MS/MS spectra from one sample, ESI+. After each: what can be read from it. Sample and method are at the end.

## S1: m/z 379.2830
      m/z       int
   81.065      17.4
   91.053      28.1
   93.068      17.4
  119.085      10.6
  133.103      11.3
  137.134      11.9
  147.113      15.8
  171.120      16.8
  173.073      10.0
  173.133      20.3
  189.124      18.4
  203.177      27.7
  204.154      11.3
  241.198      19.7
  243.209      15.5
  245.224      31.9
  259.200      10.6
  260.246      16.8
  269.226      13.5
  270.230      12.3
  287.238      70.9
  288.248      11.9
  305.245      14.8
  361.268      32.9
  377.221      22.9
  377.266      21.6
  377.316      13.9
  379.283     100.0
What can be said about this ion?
Ion formula probably C23H39O4+. Retention 9.8 min.

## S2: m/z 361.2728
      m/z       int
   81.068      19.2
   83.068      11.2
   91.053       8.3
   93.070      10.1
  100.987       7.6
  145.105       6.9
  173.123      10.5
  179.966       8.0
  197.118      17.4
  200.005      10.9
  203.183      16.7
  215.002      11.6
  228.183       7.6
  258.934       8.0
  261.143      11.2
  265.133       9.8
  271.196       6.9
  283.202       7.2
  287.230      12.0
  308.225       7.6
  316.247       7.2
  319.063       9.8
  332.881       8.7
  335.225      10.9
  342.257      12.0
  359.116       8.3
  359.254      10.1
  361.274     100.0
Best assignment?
Ion formula probably C23H37O3+. Retention 9.8 min.

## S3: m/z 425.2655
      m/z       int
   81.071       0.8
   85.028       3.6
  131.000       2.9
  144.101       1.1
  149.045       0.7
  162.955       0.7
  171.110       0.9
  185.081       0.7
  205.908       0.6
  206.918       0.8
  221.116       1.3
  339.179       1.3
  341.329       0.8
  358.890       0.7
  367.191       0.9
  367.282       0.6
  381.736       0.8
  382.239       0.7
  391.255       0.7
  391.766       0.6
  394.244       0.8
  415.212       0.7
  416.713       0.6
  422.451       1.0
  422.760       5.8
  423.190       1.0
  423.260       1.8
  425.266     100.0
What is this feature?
Ion formula probably C25H38NaO4+. This ion alone may not settle the call. Retention 9.8 min.

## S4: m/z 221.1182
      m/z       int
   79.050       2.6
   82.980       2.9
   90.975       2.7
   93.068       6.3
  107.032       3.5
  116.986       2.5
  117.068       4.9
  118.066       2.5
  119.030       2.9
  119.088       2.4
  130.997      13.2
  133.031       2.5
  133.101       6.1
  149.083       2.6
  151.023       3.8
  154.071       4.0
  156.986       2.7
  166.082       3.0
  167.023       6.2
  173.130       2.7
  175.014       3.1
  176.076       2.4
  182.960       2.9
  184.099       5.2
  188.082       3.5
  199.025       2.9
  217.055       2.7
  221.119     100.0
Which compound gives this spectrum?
Low-mass fragments fit 133.101 C10H13+. No confident formula. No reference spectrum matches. Retention 9.8 min.

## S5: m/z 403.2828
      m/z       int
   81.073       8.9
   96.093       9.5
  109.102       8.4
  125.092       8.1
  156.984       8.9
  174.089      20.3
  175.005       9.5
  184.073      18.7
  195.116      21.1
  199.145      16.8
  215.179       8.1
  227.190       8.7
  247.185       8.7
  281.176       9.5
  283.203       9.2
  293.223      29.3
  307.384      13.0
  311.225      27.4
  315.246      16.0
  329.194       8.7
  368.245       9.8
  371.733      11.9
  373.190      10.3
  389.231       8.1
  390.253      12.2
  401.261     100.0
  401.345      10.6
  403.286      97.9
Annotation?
Ion formula probably C25H39O4+. This scan alone may not settle the call. Retention 9.8 min.

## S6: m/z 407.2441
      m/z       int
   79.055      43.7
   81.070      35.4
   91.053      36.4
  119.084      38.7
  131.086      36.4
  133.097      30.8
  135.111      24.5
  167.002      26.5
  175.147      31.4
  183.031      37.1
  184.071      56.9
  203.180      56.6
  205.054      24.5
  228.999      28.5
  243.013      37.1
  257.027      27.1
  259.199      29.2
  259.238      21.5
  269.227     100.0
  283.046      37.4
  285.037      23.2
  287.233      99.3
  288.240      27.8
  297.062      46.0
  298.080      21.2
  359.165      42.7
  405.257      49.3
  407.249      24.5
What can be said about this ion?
Low-mass fragments fit 131.086 C10H11+, 81.070 C6H9+, 79.055 C6H7+. No confident formula. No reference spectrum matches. Retention 9.8 min.

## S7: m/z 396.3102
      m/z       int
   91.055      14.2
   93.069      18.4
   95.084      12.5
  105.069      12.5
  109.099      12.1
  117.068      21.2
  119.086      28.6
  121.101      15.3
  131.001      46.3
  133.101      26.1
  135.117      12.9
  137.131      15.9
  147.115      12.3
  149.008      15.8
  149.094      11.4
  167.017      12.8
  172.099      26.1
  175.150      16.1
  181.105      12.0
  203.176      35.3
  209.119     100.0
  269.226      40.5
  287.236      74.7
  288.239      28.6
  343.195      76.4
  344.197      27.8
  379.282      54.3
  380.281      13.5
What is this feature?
The ion is C23H42NO4+. Retention 9.8 min.

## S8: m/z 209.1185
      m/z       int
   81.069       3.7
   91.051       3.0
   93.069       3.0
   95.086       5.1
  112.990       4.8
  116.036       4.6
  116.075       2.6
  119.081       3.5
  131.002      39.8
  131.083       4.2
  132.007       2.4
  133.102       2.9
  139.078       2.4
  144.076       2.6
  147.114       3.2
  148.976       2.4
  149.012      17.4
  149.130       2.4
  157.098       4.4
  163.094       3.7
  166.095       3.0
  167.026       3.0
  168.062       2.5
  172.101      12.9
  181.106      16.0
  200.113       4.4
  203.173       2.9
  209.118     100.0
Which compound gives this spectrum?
Low-mass fragments fit 95.086 C7H11+, 81.069 C6H9+. No confident formula. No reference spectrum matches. Retention 9.8 min.

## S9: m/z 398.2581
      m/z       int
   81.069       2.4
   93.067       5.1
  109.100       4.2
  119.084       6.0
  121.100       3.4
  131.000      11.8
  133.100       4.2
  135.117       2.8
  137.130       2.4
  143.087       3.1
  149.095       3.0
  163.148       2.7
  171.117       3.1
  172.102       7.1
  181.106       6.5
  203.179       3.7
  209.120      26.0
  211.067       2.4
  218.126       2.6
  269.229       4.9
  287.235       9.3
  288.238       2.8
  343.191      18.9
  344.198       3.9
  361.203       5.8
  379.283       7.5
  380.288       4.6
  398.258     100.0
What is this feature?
Low-mass fragments fit 171.117 C13H15+, 163.148 C12H19+, 135.117 C10H15+, 133.100 C10H13+. No confident formula. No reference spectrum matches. Retention 9.8 min.

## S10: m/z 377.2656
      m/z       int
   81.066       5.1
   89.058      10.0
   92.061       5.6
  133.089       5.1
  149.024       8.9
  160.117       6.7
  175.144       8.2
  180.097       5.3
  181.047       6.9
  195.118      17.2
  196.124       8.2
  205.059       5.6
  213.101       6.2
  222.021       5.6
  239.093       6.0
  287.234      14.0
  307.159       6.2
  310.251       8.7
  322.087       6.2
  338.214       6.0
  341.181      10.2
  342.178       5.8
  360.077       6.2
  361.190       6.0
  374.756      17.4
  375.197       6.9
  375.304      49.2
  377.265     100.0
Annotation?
The ion is C21H38NaO4+. This ion alone may not settle the call. Retention 9.9 min.

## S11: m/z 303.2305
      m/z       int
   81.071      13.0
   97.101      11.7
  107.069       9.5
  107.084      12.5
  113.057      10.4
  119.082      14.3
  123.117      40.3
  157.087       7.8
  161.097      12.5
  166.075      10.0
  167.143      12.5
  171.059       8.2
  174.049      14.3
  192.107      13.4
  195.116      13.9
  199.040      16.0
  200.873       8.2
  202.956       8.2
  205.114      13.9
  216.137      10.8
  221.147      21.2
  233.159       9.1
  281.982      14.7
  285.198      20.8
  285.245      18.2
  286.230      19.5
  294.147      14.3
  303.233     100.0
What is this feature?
Ion formula probably C20H31O2+. Retention 9.9 min.

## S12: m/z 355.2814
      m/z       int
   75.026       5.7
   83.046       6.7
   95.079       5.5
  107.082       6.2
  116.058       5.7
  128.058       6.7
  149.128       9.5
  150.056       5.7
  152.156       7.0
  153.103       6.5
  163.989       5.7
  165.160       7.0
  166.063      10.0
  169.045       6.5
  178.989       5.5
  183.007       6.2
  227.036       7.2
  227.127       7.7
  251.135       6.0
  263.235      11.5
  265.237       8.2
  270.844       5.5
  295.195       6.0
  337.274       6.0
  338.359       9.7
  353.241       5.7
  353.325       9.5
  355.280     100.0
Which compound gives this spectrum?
The ion is C21H39O4+. This scan alone may not settle the call. Retention 9.9 min.

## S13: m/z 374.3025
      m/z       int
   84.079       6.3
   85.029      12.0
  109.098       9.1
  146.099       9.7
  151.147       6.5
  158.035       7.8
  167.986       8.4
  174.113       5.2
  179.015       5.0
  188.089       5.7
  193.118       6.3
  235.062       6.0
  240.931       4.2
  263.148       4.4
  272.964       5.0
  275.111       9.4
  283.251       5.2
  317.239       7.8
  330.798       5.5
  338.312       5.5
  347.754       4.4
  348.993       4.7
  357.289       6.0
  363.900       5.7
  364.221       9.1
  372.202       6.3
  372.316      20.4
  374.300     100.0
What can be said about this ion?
Ion formula probably C22H41NNaO2+. This ion alone may not settle the call. Retention 9.9 min.

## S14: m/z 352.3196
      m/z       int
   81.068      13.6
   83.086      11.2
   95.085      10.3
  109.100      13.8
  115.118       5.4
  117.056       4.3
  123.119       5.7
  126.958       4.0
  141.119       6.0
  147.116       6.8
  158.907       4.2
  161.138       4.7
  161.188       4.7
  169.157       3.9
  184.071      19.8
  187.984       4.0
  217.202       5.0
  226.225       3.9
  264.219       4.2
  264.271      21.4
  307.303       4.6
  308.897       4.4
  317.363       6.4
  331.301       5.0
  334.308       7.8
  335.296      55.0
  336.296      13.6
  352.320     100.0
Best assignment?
Mass differences fit H2O to 334.308. Low-mass fragments fit 147.116 C11H15+, 109.100 C8H13+, 95.085 C7H11+, 83.086 C6H11+. No confident formula. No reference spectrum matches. Retention 10.0 min.

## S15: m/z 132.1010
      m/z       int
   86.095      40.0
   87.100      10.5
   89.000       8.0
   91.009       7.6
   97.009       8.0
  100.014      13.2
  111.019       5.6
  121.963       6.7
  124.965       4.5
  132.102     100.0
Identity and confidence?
Likely formula C6H13NO2 ([M+H]+, ion C6H14NO2+). Retention 10.0 min.

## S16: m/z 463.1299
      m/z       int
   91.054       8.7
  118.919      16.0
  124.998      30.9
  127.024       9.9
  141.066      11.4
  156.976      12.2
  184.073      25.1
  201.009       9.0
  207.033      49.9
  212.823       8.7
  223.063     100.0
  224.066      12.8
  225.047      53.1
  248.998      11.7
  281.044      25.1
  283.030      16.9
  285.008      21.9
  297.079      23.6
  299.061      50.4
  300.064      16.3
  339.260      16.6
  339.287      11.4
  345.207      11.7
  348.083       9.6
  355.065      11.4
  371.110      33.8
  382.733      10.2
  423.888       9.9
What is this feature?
Ion formula probably C23H22F3N2O3S+. This scan alone may not settle the call. Confidence 0.75. Retention 10.1 min.
Fragment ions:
- 371.110 C21H20FO3S+
- 355.065 C19H10F3N2O2+
- 184.073 C12H10NO+
- 156.976 C3H3F2O3S+
- 141.066 C3H10FN2O3+

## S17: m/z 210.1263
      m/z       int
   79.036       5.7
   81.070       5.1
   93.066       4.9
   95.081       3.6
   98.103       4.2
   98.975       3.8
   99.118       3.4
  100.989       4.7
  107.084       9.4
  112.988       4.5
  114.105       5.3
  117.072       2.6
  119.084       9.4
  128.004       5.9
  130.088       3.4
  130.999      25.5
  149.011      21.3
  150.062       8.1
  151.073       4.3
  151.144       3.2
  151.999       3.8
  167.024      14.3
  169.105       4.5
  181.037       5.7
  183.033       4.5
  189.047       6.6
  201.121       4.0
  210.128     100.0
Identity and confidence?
Low-mass fragments fit 99.118 C7H15+, 81.070 C6H9+. No confident formula. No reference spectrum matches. Retention 10.2 min.

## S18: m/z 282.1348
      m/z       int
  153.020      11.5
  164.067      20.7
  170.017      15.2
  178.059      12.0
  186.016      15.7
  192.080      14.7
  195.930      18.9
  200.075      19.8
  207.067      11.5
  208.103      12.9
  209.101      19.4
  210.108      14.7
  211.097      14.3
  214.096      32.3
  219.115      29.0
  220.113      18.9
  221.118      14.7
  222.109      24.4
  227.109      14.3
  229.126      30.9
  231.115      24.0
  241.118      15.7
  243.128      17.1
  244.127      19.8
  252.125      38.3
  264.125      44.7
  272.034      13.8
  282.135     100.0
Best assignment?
Mass differences fit H2O to 264.125, CH2O to 252.125. No confident formula. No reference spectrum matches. Retention 10.2 min.

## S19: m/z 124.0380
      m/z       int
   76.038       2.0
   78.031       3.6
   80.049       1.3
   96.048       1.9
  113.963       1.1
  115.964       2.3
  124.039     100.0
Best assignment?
Ion formula probably C6H6NO2+. This scan alone may not settle the call. Retention 10.2 min.

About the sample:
Sample origin: Mus musculus
Acquired on: Bruker impact HD (Q-TOF)
Study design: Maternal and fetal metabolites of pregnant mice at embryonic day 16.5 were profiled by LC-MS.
Sample metadata: time: embryonic day 16.5
Project: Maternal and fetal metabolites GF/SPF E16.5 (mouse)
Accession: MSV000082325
